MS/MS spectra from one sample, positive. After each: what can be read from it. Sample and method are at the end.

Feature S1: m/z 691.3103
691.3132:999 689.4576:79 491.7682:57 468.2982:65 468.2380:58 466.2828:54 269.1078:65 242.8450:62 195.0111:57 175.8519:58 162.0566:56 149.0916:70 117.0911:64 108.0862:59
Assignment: Ion formula probably C34H54NaO9P2+. This ion alone may not settle the call. Retention time: 8.5 min.

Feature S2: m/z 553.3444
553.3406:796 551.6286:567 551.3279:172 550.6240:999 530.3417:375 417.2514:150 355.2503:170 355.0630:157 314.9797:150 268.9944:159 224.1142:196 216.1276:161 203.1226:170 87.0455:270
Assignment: Low-mass fragments fit 87.0455 C4H7O2+. Retention time: 8.6 min.

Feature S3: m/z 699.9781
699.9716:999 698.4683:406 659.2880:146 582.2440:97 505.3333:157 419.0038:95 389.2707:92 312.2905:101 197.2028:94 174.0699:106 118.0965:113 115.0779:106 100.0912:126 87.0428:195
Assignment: Low-mass fragments fit 118.0965 C4H12N3O+, 87.0428 C4H7O2+. Retention time: 8.9 min.

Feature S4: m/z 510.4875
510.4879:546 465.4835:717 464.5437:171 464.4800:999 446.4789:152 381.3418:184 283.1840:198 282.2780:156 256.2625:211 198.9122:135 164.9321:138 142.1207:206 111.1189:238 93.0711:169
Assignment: Ion formula probably C32H64NO3+. Retention time: 9.0 min.

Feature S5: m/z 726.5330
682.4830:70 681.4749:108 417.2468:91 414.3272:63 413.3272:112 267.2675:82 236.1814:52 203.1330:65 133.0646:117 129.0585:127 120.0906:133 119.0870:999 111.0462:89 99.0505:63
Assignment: Neutral losses: C2H7N to 681.4749. Low-mass fragments fit 111.0462 C6H7O2+. Retention time: 9.7 min.

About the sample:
Acquired on: maxis
Preparation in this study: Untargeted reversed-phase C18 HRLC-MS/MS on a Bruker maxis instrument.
Sample metadata: medium: RPMI; run type: medium control
Study: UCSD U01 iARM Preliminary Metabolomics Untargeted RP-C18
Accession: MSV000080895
